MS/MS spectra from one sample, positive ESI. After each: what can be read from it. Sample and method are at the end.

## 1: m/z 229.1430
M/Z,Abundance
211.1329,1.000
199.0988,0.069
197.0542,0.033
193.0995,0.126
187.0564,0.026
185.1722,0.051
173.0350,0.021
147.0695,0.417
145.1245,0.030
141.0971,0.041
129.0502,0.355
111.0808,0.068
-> Tentative composition C12H21O4+. This scan alone may not settle the call. Confidence 0.83. Eluted at 511 s.
Peaks: 111.0808 C7H11O+; 211.1329 C12H19O3+

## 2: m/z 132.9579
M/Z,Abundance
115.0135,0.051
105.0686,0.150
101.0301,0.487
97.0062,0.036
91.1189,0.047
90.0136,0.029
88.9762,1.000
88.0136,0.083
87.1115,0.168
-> Likely inorganic or metal-containing ion. This scan alone may not settle the call. Confidence 0.67. Eluted at 511 s.

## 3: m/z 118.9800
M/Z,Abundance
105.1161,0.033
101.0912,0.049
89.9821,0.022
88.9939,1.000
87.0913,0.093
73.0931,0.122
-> Likely inorganic or metal-containing ion. This scan alone may not settle the call. Confidence 0.78. Eluted at 511 s.

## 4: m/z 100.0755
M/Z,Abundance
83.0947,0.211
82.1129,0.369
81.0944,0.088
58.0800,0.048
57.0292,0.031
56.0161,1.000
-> Tentative composition C5H10NO+. Much of the strong signal is not assigned to this ion. Eluted at 510 s.

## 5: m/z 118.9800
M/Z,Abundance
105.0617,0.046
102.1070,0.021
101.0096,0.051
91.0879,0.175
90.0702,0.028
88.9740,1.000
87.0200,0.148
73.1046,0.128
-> Likely inorganic or metal-containing ion. This scan alone may not settle the call. Confidence 0.78. Eluted at 510 s.

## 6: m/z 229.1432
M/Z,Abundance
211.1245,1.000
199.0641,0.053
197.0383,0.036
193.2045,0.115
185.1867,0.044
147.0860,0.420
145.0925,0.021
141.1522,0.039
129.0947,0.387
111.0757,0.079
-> Tentative composition C12H21O4+. This scan alone may not settle the call. Much of the strong signal is not assigned to this ion. Eluted at 510 s.

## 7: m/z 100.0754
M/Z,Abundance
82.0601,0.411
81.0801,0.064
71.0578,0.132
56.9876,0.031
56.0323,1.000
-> Tentative composition C5H10NO+. This scan alone may not settle the call. Much of the strong signal is not assigned to this ion. Eluted at 511 s.

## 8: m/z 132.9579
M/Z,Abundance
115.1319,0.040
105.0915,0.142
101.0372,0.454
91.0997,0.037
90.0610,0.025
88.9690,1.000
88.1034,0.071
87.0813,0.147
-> Likely inorganic or metal-containing ion. This scan alone may not settle the call. Confidence 0.65. Eluted at 510 s.

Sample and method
Source: Homo sapiens
Acquired on: LTQ Orbitrap Velos (Thermo Scientific)
Material: maternal plasma
Dataset: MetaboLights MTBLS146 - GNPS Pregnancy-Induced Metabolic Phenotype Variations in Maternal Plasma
Tags: Homo sapiens
